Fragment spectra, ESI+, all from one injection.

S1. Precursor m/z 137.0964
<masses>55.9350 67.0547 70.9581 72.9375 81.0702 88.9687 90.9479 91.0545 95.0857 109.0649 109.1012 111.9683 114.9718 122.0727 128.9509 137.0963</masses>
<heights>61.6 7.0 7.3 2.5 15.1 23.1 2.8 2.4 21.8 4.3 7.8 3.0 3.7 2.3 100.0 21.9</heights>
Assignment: Ion formula probably C9H13O+. Some main peaks are unassigned, so the spectrum may be mixed. tR 362 s.

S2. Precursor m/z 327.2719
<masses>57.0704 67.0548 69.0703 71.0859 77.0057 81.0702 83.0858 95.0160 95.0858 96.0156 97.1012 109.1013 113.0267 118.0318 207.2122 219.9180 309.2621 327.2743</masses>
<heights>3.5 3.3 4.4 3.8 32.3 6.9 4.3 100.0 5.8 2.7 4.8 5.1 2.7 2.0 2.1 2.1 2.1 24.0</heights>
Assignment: Low-mass fragments fit 109.1013 C8H13+, 95.0858 C7H11+, 81.0702 C6H9+. No confident formula. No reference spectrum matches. tR 368 s.

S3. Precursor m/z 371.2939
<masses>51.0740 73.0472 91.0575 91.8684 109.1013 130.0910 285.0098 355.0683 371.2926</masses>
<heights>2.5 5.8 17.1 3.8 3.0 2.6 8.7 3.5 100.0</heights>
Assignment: Reads as siloxane background ion. tR 367 s.

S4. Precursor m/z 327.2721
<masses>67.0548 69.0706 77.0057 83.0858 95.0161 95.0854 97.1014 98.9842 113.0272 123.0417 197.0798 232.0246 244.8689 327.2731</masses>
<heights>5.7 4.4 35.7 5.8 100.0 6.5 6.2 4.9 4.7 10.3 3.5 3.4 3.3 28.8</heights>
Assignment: Low-mass fragments fit 97.1014 C7H13+, 95.0854 C7H11+, 83.0858 C6H11+, 67.0548 C5H7+. No confident formula. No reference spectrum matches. tR 337 s.

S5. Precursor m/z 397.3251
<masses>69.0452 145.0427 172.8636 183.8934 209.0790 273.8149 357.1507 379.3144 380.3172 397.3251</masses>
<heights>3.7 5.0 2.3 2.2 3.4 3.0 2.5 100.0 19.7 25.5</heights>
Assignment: Losses from the precursor: H2O to 379.3144. Tentative formulas, best first: C23H45N2OS+ (42% of fragment height). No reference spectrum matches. tR 370 s.

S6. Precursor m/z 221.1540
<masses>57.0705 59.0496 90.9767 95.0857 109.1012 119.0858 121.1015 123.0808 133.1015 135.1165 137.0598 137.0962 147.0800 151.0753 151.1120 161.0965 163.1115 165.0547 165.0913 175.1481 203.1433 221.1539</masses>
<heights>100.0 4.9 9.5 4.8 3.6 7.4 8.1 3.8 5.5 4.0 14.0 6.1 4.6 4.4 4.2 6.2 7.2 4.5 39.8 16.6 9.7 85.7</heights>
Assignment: [M+H]+ of C14H20O2; best candidate, uncertain: 2,6-Di-tert-butyl-1,4-benzoquinone, CC(C)(C)C1=CC(=O)C=C(C(C)(C)C)C1=O. tR 368 s.
Candidates for C14H20O2 [M+H]+, with the chance of each: 2,6-Di-tert-butyl-1,4-benzoquinone, CC(C)(C)C1=CC(=O)C=C(C(C)(C)C)C1=O (0.59); CC(C)(C)C1=CC(=O)C(C(C)(C)C)=CC1=O (0.13); 3,5-Di-tert-butyl-o-benzoquinone, CC(C)(C)C1=CC(=O)C(=O)C(C(C)(C)C)=C1 (0.05); other (0.23)
Peak formulas, by exact mass: 57.0705: C4H9+; 59.0496: C3H7O+; 95.0857: C7H11+; 119.0858: C9H11+; 121.1015: C9H13+; 133.1015: C10H13+ loss of C4H8O2; 135.1165: C10H15+ loss of C4H6O2; 137.0598: C8H9O2+ loss of C6H12; 137.0962: C9H13O+ loss of C5H8O; 147.0800: C10H11O+ loss of C4H10O; 151.0753: C9H11O2+ loss of C5H10; 151.1120: C10H15O+ loss of C4H6O; 161.0965: C11H13O+ loss of C3H8O; 163.1115: C11H15O+ loss of C3H6O; 165.0913: C10H13O2+ loss of C4H8; 175.1481: C13H19+ loss of CH2O2; 203.1433: C14H19O+ loss of H2O; 221.1539: C14H21O2+ precursor

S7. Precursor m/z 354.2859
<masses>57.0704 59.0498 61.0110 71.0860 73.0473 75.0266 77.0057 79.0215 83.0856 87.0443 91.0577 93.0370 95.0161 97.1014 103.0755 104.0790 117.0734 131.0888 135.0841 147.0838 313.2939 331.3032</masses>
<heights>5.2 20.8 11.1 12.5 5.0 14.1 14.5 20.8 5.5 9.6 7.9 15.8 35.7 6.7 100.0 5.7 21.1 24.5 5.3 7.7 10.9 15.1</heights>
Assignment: The ion is C17H40NO6+. A better scan would help confirm this. Some main peaks are unassigned, so the spectrum may be mixed. tR 344 s.

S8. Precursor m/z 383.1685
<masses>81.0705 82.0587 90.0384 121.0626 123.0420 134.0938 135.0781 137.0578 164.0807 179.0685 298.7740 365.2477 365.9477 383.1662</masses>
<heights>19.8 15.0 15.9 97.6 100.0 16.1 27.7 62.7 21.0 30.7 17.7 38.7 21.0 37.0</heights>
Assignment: Tentative formulas, best first: C17H28NaO8+ (63% of fragment height). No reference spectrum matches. tR 347 s.

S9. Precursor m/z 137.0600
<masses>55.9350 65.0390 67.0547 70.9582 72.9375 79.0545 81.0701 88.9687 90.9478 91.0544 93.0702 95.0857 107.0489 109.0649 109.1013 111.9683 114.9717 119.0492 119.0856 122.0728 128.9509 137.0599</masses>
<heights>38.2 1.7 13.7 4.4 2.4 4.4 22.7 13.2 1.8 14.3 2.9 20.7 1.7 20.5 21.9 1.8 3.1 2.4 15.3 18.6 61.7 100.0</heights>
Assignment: The ion is C8H9O2+. tR 368 s.

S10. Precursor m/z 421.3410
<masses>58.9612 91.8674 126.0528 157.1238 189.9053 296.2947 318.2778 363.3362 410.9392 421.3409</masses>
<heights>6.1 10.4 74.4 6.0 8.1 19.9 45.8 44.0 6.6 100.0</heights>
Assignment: [M+Na]+ of C23H46N2O3; probably pendecamaine, CCCCCCCCCCCCCCCC(=O)NCCC[N+](C)(C)CC(=O)[O-] or a near isomer. tR 373 s.
Candidates for C23H46N2O3 [M+Na]+, with the chance of each: pendecamaine, CCCCCCCCCCCCCCCC(=O)NCCC[N+](C)(C)CC(=O)[O-] (0.77); other (0.23)
Peak formulas, by exact mass: 126.0528: C4H9NNaO2+; 296.2947: C19H38NO+; 318.2778: C19H37NNaO+; 363.3362: C21H44N2NaO+ loss of C2H2O2; 421.3409: C23H46N2NaO3+ precursor

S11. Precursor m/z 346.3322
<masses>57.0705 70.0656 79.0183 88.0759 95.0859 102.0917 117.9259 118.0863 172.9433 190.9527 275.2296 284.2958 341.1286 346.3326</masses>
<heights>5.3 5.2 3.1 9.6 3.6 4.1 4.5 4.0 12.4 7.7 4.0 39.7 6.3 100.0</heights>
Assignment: Ion formula probably C20H44NO3+. tR 344 s.
Candidates for C20H43NO3 [M+H]+, with the chance of each: 2-[2-(2-hydroxyethoxy)ethyl-tetradecylamino]ethanol, CCCCCCCCCCCCCCN(CCO)CCOCCO (0.11); other (0.89)
Peak formulas, by exact mass: 57.0705: C4H9+; 70.0656: C4H8N+; 88.0759: C4H10NO+; 95.0859: C7H11+; 102.0917: C5H12NO+; 118.0863: C5H12NO2+; 284.2958: C18H38NO+ loss of C2H6O2; 346.3326: C20H44NO3+ precursor

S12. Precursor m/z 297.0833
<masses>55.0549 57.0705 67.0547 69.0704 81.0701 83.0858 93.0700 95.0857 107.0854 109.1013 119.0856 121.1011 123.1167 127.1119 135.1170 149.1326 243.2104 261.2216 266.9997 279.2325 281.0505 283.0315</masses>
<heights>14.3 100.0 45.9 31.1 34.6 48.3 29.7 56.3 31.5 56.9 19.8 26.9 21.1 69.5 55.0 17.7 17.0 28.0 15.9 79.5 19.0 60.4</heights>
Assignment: Low-mass fragments fit 119.0856 C9H11+, 107.0854 C8H11+, 95.0857 C7H11+, 93.0700 C7H9+, 83.0858 C6H11+, 81.0701 C6H9+, 69.0704 C5H9+, 67.0547 C5H7+. No confident formula. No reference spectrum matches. tR 350 s.

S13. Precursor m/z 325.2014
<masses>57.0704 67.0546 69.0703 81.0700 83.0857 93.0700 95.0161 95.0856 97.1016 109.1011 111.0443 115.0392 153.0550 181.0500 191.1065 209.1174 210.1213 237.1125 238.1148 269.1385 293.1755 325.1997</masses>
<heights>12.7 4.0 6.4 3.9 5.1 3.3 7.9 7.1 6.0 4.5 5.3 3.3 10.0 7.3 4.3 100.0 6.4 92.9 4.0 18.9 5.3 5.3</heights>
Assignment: Likely formula C18H28O5 ([M+H]+, ion C18H29O5+). tR 362 s.
Peak formulas, by exact mass: 57.0704: C4H9+; 67.0546: C5H7+; 69.0703: C5H9+; 83.0857: C6H11+; 95.0856: C7H11+; 97.1016: C7H13+; 109.1011: C8H13+; 111.0443: C6H7O2+; 153.0550: C8H9O3+; 181.0500: C9H9O4+; 191.1065: C12H15O2+; 209.1174: C12H17O3+; 237.1125: C13H17O4+ loss of C5H12O; 269.1385: C14H21O5+ loss of C4H8; 293.1755: C17H25O4+ loss of CH4O; 325.1997: C18H29O5+ precursor

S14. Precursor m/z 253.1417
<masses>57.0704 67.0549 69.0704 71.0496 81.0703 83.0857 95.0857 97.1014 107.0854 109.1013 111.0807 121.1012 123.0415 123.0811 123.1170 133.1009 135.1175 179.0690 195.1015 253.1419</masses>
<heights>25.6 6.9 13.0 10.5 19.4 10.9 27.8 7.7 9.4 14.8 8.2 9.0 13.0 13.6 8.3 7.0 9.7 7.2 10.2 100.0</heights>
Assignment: Ion formula probably C12H22NaO4+. The call may need more than this one scan. tR 337 s.
Peak formulas, by exact mass: 57.0704: C4H9+; 67.0549: C5H7+; 69.0704: C5H9+; 71.0496: C4H7O+; 81.0703: C6H9+; 83.0857: C6H11+; 95.0857: C7H11+; 97.1014: C7H13+; 107.0854: C8H11+; 109.1013: C8H13+; 111.0807: C7H11O+; 121.1012: C9H13+; 123.0415: C5H8NaO2+; 123.0811: C8H11O+; 123.1170: C9H15+; 133.1009: C10H13+; 135.1175: C10H15+; 179.0690: C8H12NaO3+ loss of C4H10O; 253.1419: C12H22NaO4+ precursor

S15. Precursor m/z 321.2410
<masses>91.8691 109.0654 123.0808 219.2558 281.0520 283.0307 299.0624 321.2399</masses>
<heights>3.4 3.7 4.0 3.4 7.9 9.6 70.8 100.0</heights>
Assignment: Low-mass fragments fit 123.0808 C8H11O+, 109.0654 C7H9O+. No confident formula. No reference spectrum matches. tR 351 s.

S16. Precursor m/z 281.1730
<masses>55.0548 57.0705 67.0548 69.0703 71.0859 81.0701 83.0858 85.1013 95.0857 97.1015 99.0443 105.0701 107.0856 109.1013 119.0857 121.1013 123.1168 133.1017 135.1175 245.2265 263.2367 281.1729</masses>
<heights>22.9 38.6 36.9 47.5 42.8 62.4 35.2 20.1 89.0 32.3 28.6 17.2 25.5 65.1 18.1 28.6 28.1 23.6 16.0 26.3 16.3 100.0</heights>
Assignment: Ion formula probably C14H26NaO4+. tR 362 s.
Peak formulas, by exact mass: 55.0548: C4H7+; 57.0705: C4H9+; 67.0548: C5H7+; 69.0703: C5H9+; 71.0859: C5H11+; 81.0701: C6H9+; 83.0858: C6H11+; 85.1013: C6H13+; 95.0857: C7H11+; 97.1015: C7H13+; 99.0443: C5H7O2+; 105.0701: C8H9+; 107.0856: C8H11+; 109.1013: C8H13+; 119.0857: C9H11+; 121.1013: C9H13+; 123.1168: C9H15+; 133.1017: C10H13+; 135.1175: C10H15+; 281.1729: C14H26NaO4+ precursor

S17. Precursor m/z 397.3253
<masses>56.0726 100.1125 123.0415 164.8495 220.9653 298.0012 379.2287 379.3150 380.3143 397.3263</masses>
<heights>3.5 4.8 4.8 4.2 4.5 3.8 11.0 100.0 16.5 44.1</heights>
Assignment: Losses from the precursor: H2O to 379.3150. Tentative formulas, best first: C23H45N2OS+ (41% of fragment height). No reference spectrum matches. tR 339 s.

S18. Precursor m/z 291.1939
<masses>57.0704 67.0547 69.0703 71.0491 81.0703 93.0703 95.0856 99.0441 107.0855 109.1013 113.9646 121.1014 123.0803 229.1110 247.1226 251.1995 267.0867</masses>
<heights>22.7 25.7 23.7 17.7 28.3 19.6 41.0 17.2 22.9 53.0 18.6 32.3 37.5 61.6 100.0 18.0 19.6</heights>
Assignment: Low-mass fragments fit 123.0803 C8H11O+, 121.1014 C9H13+, 109.1013 C8H13+, 107.0855 C8H11+, 99.0441 C5H7O2+, 95.0856 C7H11+, 93.0703 C7H9+, 81.0703 C6H9+, 71.0491 C4H7O+, 69.0703 C5H9+, 67.0547 C5H7+, 57.0704 C4H9+. No confident formula. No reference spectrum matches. tR 354 s.

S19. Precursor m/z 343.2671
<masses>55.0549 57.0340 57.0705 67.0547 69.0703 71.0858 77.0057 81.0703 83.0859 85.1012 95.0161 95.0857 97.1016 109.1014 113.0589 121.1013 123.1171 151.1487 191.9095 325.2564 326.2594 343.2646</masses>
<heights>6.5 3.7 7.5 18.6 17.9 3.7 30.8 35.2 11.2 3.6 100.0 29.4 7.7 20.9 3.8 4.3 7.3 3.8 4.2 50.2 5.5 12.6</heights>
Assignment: Ion formula probably C20H39O2S+. tR 343 s.
Candidates for C20H38O2S [M+H]+, with the chance of each: CCCCCC=CCC=CCCCCCCCCS(=O)CCO (in silico) (0.16); other (0.84)
Peak formulas, by exact mass: 55.0549: C4H7+; 57.0705: C4H9+; 67.0547: C5H7+; 69.0703: C5H9+; 77.0057: C2H5OS+; 81.0703: C6H9+; 83.0859: C6H11+; 95.0161: C2H7O2S+; 95.0857: C7H11+; 97.1016: C7H13+; 109.1014: C8H13+; 121.1013: C9H13+; 123.1171: C9H15+; 325.2564: C20H37OS+ loss of H2O; 343.2646: C20H39O2S+ precursor

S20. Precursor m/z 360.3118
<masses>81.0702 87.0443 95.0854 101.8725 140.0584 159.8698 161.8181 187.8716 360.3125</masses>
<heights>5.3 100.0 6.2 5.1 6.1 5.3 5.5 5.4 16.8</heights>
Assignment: Tentative formulas, best first: C20H42NO4+ (56% of fragment height). Assuming C20H42NO4+: peaks explained: 95.0854 C7H11+, 87.0443 C4H7O2+, 81.0702 C6H9+. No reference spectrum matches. tR 364 s.

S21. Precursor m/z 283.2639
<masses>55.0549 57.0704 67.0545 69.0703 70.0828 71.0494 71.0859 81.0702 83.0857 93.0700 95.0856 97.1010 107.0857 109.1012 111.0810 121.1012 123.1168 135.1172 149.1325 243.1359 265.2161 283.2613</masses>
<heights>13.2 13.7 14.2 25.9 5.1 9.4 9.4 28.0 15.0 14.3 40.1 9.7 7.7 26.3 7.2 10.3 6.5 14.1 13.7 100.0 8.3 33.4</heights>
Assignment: Likely formula C18H34O2 ([M+H]+, ion C18H35O2+). tR 371 s.
Peak formulas, by exact mass: 55.0549: C4H7+; 57.0704: C4H9+; 67.0545: C5H7+; 69.0703: C5H9+; 71.0494: C4H7O+; 71.0859: C5H11+; 81.0702: C6H9+; 83.0857: C6H11+; 93.0700: C7H9+; 95.0856: C7H11+; 97.1010: C7H13+; 107.0857: C8H11+; 109.1012: C8H13+; 111.0810: C7H11O+; 121.1012: C9H13+; 123.1168: C9H15+; 135.1172: C10H15+; 149.1325: C11H17+; 283.2613: C18H35O2+ precursor

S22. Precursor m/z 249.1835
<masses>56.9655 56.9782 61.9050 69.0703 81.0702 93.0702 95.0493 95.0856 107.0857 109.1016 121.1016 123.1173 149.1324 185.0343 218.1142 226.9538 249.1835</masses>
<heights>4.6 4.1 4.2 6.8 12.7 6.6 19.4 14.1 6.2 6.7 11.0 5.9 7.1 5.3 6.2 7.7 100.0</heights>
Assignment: Low-mass fragments fit 149.1324 C11H17+, 123.1173 C9H15+, 121.1016 C9H13+, 109.1016 C8H13+, 107.0857 C8H11+, 95.0856 C7H11+, 95.0493 C6H7O+, 93.0702 C7H9+, 81.0702 C6H9+, 69.0703 C5H9+. No confident formula. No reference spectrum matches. tR 347 s.

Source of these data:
Instrument: Q Exactive
Study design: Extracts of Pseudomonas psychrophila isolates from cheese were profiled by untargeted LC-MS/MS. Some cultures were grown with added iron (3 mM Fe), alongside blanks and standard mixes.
Run details: run type: blank; method: C18 RP, positive, Q Exactive
Project: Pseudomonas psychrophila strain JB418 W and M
